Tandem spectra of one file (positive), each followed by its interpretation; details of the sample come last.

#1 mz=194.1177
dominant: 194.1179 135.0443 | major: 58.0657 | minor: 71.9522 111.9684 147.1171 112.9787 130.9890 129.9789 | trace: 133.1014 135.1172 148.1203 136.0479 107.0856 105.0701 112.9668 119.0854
Likely formula C11H16NO2 ([M]+, ion C11H16NO2+). (p = 0.79). Retention time: 253 s.
Ranked candidates for C11H16NO2 [M]+: (4-carboxyphenyl)methyl-trimethylazanium, C[N+](C)(C)Cc1ccc(C(=O)O)cc1 0.48 | (3-carboxyphenyl)methyl-trimethylazanium, C[N+](C)(C)Cc1cccc(C(=O)O)c1 0.03 | not listed 0.49
Fragment ions: 58.0657: C3H8N+ | 133.1014: C10H13+ (CH3NO2 lost) | 135.0443: C8H7O2+ (C3H9N lost) | 135.1172: C10H15+ (CHNO2 lost) | 194.1179: C11H16NO2+ (precursor)

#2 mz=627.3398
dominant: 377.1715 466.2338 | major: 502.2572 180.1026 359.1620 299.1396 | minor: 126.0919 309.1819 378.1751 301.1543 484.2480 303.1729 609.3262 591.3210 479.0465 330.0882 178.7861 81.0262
Best ion formula, uncertain: C33H47N4O8+. (p = 0.63). Retention time: 260 s.
Fragment ions: 126.0919: C7H12NO+ | 180.1026: C10H14NO2+ | 299.1396: C17H19N2O3+ | 301.1543: C17H21N2O3+ | 309.1819: C16H25N2O4+ | 330.0882: C19H12N3O3+ | 359.1620: C19H23N2O5+ | 377.1715: C19H25N2O6+ | 466.2338: C26H32N3O5+ | 484.2480: C31H34NO4+ | 591.3210: C33H43N4O6+ (2 H2O lost)

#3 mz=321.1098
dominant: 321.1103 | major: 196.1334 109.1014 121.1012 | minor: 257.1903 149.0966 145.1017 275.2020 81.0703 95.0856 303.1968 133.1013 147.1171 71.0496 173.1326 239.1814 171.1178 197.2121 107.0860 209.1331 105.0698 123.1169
Best ion formula, uncertain: C18H18NaO4+. This scan alone may not settle the call. (p = 0.69). Retention time: 257 s.
Ranked candidates for C18H18O4 [M+Na]+: metochalcone, COc1ccc(C=CC(=O)c2ccc(OC)cc2OC)cc1 0.21 | 5,7-dimethoxy-8-methyl-2-phenyl-2,3-dihydrochromen-4-one, COc1cc(OC)c2c(c1C)OC(c1ccccc1)CC2=O 0.03 | not listed 0.76
Fragment ions: 71.0496: C4H7O+ | 81.0703: C6H9+ | 95.0856: C7H11+ | 105.0698: C8H9+ | 107.0860: C8H11+ | 109.1014: C8H13+ | 121.1012: C9H13+ | 133.1013: C10H13+ | 145.1017: C11H13+ | 147.1171: C11H15+ | 149.0966: C10H13O+ | 171.1178: C13H15+ | 209.1331: C16H17+ | 321.1103: C18H18NaO4+ (precursor)

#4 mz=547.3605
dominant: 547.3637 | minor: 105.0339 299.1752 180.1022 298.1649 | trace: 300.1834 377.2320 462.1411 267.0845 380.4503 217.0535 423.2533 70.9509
Best ion formula, uncertain: C30H52NaO7+. This scan alone may not settle the call. Retention time: 254 s.

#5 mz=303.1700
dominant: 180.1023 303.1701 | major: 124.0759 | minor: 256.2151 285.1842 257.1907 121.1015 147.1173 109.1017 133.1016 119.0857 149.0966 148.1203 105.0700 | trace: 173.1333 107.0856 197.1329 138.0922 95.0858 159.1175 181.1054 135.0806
Likely formula C17H22N2O3 ([M+H]+, ion C17H23N2O3+). This scan alone may not settle the call. (p = 0.73). Retention time: 255 s.
Fragment ions: 105.0700: C8H9+ | 109.1017: C8H13+ | 119.0857: C9H11+ | 121.1015: C9H13+ | 124.0759: C7H10NO+ | 133.1016: C10H13+ | 147.1173: C11H15+ | 149.0966: C10H13O+ | 180.1023: C10H14NO2+ | 303.1701: C17H23N2O3+ (precursor)

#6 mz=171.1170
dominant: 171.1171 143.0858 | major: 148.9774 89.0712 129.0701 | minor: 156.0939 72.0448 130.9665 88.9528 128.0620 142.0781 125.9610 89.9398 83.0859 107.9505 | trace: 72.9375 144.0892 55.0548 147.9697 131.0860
Best ion formula, uncertain: C13H15+. May be an in-source fragment. (p = 0.80). Retention time: 262 s.
Fragment ions: 55.0548: C4H7+ | 83.0859: C6H11+ (C7H4 lost) | 128.0620: C10H8+• | 129.0701: C10H9+ (C3H6 lost) | 131.0860: C10H11+ (C3H4 lost) | 143.0858: C11H11+ (C2H4 lost) | 156.0939: C12H12+• | 171.1171: C13H15+ (precursor)

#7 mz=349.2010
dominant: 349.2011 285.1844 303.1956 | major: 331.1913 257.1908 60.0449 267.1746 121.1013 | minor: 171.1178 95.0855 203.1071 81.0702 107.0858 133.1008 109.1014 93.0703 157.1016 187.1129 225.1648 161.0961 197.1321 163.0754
Likely formula C20H28O5 ([M+H]+, ion C20H29O5+). (p = 0.88). Retention time: 252 s.
Ranked candidates for C20H28O5 [M+H]+: Gibberellin A53, C=C1CC23CC1(O)CCC2C1(C)CCCC(C)(C(=O)O)C1C3C(=O)O 0.05 | C=C1CC23CC1CCC2C1(CO)CCCC(C)(C(=O)O)C1C3C(=O)O 0.05 | Gibberellin A14, C=C1CC23CC1CCC2C1(C)CCC(O)C(C)(C(=O)O)C1C3C(=O)O 0.04 | CC12CCC3C(CC1=O)(C2)C(=O)CC1C(C)(C(=O)O)CCC(O)C13C 0.04 | not listed 0.82
Fragment ions: 81.0702: C6H9+ | 93.0703: C7H9+ | 95.0855: C7H11+ | 107.0858: C8H11+ | 109.1014: C8H13+ | 121.1013: C9H13+ | 133.1008: C10H13+ | 157.1016: C12H13+ | 161.0961: C11H13O+ | 163.0754: C10H11O2+ | 171.1178: C13H15+ | 187.1129: C13H15O+ | 197.1321: C15H17+ | 203.1071: C13H15O2+ | 225.1648: C17H21+ | 257.1908: C18H25O+ (C2H4O4 lost) | 267.1746: C19H23O+ (CH6O4 lost) | 285.1844: C19H25O2+ (CH2O2 + H2O lost) | 303.1956: C19H27O3+ (CH2O2 lost) | 331.1913: C20H27O4+ (H2O lost) | 349.2011: C20H29O5+ (precursor)

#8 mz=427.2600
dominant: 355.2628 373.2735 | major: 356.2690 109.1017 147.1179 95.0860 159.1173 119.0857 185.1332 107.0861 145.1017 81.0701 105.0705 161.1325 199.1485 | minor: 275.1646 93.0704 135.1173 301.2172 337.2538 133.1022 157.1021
Fragments with one fitting formula: 161.1325 C12H17+, 159.1173 C12H15+, 157.1021 C12H13+, 145.1017 C11H13+, 135.1173 C10H15+, 119.0857 C9H11+, 109.1017 C8H13+, 107.0861 C8H11+, 105.0705 C8H9+, 95.0860 C7H11+, 93.0704 C7H9+, 81.0701 C6H9+. Retention time: 258 s.

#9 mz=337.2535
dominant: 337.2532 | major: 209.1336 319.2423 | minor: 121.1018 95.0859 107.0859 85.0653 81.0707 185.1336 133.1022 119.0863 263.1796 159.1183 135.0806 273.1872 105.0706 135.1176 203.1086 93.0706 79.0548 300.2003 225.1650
Best ion formula, uncertain: C24H33O+. This scan alone may not settle the call. (p = 0.84). Retention time: 259 s.
Fragment ions: 79.0548: C6H7+ | 81.0707: C6H9+ | 85.0653: C5H9O+ | 93.0706: C7H9+ | 95.0859: C7H11+ | 105.0706: C8H9+ | 107.0859: C8H11+ | 119.0863: C9H11+ | 121.1018: C9H13+ | 133.1022: C10H13+ | 135.0806: C9H11O+ | 135.1176: C10H15+ | 185.1336: C14H17+ | 209.1336: C16H17+ | 225.1650: C17H21+ | 263.1796: C20H23+ (C4H10O lost) | 319.2423: C24H31+ (H2O lost) | 337.2532: C24H33O+ (precursor)

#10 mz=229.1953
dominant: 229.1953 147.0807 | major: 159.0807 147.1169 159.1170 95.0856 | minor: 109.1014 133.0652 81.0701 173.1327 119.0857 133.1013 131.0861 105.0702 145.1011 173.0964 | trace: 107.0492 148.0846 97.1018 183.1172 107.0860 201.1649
Best ion formula, uncertain: C17H25+. (p = 0.74). Retention time: 253 s.
Fragment ions: 81.0701: C6H9+ | 95.0856: C7H11+ | 97.1018: C7H13+ | 105.0702: C8H9+ | 107.0860: C8H11+ | 109.1014: C8H13+ | 119.0857: C9H11+ | 131.0861: C10H11+ (C7H14 lost) | 133.1013: C10H13+ (C7H12 lost) | 145.1011: C11H13+ (C6H12 lost) | 147.1169: C11H15+ (C6H10 lost) | 159.1170: C12H15+ (C5H10 lost) | 173.1327: C13H17+ (C4H8 lost) | 201.1649: C15H21+ (C2H4 lost) | 229.1953: C17H25+ (precursor)

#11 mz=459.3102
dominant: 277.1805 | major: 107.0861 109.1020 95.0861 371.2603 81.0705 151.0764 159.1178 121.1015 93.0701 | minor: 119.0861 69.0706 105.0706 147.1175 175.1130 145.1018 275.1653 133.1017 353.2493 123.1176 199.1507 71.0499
Fragments with one fitting formula: 147.1175 C11H15+, 145.1018 C11H13+, 133.1017 C10H13+, 123.1176 C9H15+, 121.1015 C9H13+, 119.0861 C9H11+, 109.1020 C8H13+, 107.0861 C8H11+, 105.0706 C8H9+, 95.0861 C7H11+, 93.0701 C7H9+, 81.0705 C6H9+, 71.0499 C4H7O+, 69.0706 C5H9+. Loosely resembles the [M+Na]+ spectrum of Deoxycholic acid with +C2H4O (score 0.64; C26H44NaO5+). Retention time: 261 s.

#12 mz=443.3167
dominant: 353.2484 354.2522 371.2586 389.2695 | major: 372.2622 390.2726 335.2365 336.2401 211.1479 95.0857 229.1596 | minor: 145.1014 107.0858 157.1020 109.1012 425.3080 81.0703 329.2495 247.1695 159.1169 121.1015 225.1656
The ion is C28H43O4+. This scan alone may not settle the call. (p = 0.98). Retention time: 256 s.
Fragment ions: 81.0703: C6H9+ | 95.0857: C7H11+ | 107.0858: C8H11+ | 109.1012: C8H13+ | 121.1015: C9H13+ | 145.1014: C11H13+ | 157.1020: C12H13+ | 159.1169: C12H15+ | 211.1479: C16H19+ | 229.1596: C16H21O+ | 247.1695: C16H23O2+ | 329.2495: C22H33O2+ | 353.2484: C24H33O2+ (C4H10O2 lost) | 371.2586: C24H35O3+ (C4H8O lost) | 389.2695: C24H37O4+ (C4H6 lost)

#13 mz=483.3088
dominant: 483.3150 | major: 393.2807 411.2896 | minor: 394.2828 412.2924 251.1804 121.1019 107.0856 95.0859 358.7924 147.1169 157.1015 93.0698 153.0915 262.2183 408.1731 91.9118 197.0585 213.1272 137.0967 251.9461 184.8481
Fragments with one fitting formula: 157.1015 C12H13+, 153.0915 C9H13O2+, 147.1169 C11H15+, 137.0967 C9H13O+, 121.1019 C9H13+, 107.0856 C8H11+, 95.0859 C7H11+, 93.0698 C7H9+. Retention time: 260 s.

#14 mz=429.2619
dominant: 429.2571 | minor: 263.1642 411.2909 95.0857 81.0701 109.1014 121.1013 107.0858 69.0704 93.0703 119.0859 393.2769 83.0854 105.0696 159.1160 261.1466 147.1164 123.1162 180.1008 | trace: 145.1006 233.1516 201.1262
Fragments with one fitting formula: 147.1164 C11H15+, 121.1013 C9H13+, 119.0859 C9H11+, 109.1014 C8H13+, 107.0858 C8H11+, 105.0696 C8H9+, 95.0857 C7H11+, 93.0703 C7H9+, 83.0854 C6H11+, 81.0701 C6H9+, 69.0704 C5H9+. Retention time: 253 s.

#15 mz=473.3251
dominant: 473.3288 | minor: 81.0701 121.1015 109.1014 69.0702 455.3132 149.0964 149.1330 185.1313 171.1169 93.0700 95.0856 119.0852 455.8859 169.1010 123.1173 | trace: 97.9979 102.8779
The ion is C29H45O5+. This scan alone may not settle the call. (p = 0.97). Retention time: 253 s.
Fragment ions: 69.0702: C5H9+ | 81.0701: C6H9+ | 93.0700: C7H9+ | 95.0856: C7H11+ | 109.1014: C8H13+ | 119.0852: C9H11+ | 121.1015: C9H13+ | 123.1173: C9H15+ | 149.0964: C10H13O+ | 149.1330: C11H17+ | 169.1010: C13H13+ | 171.1169: C13H15+ | 473.3288: C29H45O5+ (precursor)

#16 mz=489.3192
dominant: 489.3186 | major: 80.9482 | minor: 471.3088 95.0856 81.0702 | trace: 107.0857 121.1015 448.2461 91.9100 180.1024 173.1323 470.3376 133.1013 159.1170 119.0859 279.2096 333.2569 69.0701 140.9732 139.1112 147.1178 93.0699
Likely formula C27H46O6 ([M+Na]+, ion C27H46NaO6+). (p = 0.94). Retention time: 263 s.
Fragment ions: 69.0701: C5H9+ | 81.0702: C6H9+ | 93.0699: C7H9+ | 95.0856: C7H11+ | 107.0857: C8H11+ | 119.0859: C9H11+ | 121.1015: C9H13+ | 133.1013: C10H13+ | 139.1112: C9H15O+ | 147.1178: C11H15+ | 159.1170: C12H15+ | 173.1323: C13H17+ | 333.2569: C25H33+ | 471.3088: C27H44NaO5+ (H2O lost) | 489.3186: C27H46NaO6+ (precursor)

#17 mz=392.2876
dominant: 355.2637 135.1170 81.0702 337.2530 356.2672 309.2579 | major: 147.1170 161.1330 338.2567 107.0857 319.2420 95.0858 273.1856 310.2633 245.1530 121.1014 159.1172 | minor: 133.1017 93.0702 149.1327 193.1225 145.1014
Likely 12-Ketolithocholic acid, CC(CCC(=O)O)C1CCC2C3CCC4CC(O)CCC4(C)C3CC(=O)C12C or a close isomer (C24H38O4, [M+H]+). What was isolated is the M+1 isotope of that ion. (p = 0.78). Retention time: 263 s.

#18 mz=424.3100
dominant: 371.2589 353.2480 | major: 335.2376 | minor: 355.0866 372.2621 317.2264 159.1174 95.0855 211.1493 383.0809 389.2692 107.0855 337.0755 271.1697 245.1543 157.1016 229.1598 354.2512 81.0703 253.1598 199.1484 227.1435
Fragments with one fitting formula: 159.1174 C12H15+, 157.1016 C12H13+, 107.0855 C8H11+, 95.0855 C7H11+, 81.0703 C6H9+. Retention time: 256 s.

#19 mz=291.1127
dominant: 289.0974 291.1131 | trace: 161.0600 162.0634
Best ion formula, uncertain: C18H15N2O2+. This scan alone may not settle the call. Retention time: 262 s.

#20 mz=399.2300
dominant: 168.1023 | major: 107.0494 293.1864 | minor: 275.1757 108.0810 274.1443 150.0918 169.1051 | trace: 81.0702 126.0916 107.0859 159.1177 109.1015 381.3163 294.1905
Likely formula C23H30N2O4 ([M+H]+, ion C23H31N2O4+). (p = 0.83). Retention time: 258 s.
Fragment ions: 81.0702: C6H9+ | 107.0494: C7H7O+ | 107.0859: C8H11+ | 108.0810: C7H10N+ | 126.0916: C7H12NO+ | 150.0918: C9H12NO+ | 168.1023: C9H14NO2+ | 274.1443: C16H20NO3+ | 275.1757: C16H23N2O2+ | 293.1864: C16H25N2O3+

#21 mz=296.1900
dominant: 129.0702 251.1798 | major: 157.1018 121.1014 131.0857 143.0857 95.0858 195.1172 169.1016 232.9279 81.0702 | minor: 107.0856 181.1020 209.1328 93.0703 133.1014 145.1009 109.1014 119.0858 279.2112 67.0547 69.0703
Fragments with one fitting formula: 145.1009 C11H13+, 133.1014 C10H13+, 131.0857 C10H11+, 121.1014 C9H13+, 119.0858 C9H11+, 109.1014 C8H13+, 107.0856 C8H11+, 95.0858 C7H11+, 93.0703 C7H9+, 81.0702 C6H9+, 69.0703 C5H9+, 67.0547 C5H7+. Retention time: 258 s.

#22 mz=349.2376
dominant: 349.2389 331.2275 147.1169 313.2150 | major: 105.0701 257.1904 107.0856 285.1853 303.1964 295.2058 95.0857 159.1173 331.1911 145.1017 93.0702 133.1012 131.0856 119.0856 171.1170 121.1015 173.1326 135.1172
Tentatively Alfadolone, CC12CC(=O)C3C(CCC4CC(O)CCC43C)C1CCC2C(=O)CO or a related isomer (C21H32O4, [M+H]+). (p = 0.67). Retention time: 257 s.
Ranked candidates for C21H32O4 [M+H]+: Alfadolone, CC12CC(=O)C3C(CCC4CC(O)CCC43C)C1CCC2C(=O)CO 0.45 | CC(=O)C1(O)CCC2C3CCC4CC(O)CCC4(C)C3C(=O)CC21C 0.20 | CC(=O)C1CCC2C3CCC4CC(O)C(O)CC4(C)C3C(=O)CC12C 0.07 | not listed 0.28
Fragment ions: 93.0702: C7H9+ | 95.0857: C7H11+ | 105.0701: C8H9+ | 107.0856: C8H11+ | 119.0856: C9H11+ | 121.1015: C9H13+ | 131.0856: C10H11+ | 133.1012: C10H13+ | 135.1172: C10H15+ | 145.1017: C11H13+ | 147.1169: C11H15+ | 159.1173: C12H15+ | 171.1170: C13H15+ | 173.1326: C13H17+ | 257.1904: C18H25O+ (C3H8O3 lost) | 285.1853: C19H25O2+ (C2H8O2 lost) | 295.2058: C21H27O+ (3 H2O lost) | 303.1964: C19H27O3+ (C2H6O lost) | 331.2275: C21H31O3+ (H2O lost) | 349.2389: C21H33O4+ (precursor)

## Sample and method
Organism or sample type: Rattus norvegicus
Mass spectrometer: Q Exactive
Preparation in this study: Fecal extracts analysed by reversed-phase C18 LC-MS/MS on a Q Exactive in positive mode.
Run details: setting: chronic disruption of rhythms; material: feces; treatment: control diet
Dataset: ONR Primary - Rat - fecal
MassIVE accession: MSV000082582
